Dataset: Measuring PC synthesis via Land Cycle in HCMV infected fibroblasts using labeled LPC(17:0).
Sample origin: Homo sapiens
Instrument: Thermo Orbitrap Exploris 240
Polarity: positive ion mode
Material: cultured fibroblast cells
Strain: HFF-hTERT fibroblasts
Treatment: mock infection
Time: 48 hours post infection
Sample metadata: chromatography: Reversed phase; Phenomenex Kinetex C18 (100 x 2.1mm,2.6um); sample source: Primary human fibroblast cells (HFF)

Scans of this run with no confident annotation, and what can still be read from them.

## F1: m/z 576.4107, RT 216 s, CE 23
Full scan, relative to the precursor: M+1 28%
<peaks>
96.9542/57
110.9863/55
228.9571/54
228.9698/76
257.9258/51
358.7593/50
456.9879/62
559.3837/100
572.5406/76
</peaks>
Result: The ion is C30H58NO9+. A better scan would help confirm this. Some main peaks are unassigned, so the spectrum may be mixed.

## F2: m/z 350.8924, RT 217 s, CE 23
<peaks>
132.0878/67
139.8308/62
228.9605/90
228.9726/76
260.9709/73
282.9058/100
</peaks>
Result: Likely inorganic or metal-containing ion.

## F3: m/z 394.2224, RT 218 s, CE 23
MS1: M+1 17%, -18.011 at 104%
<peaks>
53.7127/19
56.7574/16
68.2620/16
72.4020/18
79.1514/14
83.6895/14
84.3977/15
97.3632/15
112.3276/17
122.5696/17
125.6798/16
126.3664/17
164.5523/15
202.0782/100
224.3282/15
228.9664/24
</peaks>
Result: Ion formula probably C21H32NO6+. Another ion of the same compound would help confirm this. Some main peaks are unassigned, so the spectrum may be mixed.

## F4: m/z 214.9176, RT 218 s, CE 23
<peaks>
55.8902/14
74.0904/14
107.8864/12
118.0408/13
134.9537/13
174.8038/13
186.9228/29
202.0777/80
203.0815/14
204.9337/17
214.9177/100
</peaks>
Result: Ion formula probably C5HClNaO4S+. A better scan would help confirm this.

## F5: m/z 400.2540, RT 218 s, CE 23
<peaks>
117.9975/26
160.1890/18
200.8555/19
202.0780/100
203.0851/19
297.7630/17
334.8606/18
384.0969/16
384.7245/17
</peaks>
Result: Ion formula probably C18H40O7P+. What was isolated is the M+1 isotope of that ion. The spectrum may be mixed.

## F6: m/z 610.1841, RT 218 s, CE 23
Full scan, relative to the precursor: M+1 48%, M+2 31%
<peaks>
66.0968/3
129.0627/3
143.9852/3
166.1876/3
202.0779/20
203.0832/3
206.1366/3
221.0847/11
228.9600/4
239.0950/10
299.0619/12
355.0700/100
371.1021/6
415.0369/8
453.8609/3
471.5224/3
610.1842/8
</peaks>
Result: Likely siloxane background ion.

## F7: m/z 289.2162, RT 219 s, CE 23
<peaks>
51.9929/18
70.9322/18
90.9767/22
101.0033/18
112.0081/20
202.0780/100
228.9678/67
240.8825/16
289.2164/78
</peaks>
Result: The ion is C19H29O2+. A better scan would help confirm this. Some main peaks are unassigned, so the spectrum may be mixed. The spectrum may be mixed.

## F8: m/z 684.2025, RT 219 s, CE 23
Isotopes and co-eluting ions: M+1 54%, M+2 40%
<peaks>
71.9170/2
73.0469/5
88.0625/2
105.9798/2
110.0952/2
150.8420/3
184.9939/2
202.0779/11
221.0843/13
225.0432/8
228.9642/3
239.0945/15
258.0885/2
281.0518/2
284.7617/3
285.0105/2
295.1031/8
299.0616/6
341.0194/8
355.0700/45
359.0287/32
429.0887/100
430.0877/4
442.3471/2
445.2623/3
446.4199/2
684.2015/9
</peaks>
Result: Likely siloxane background ion.
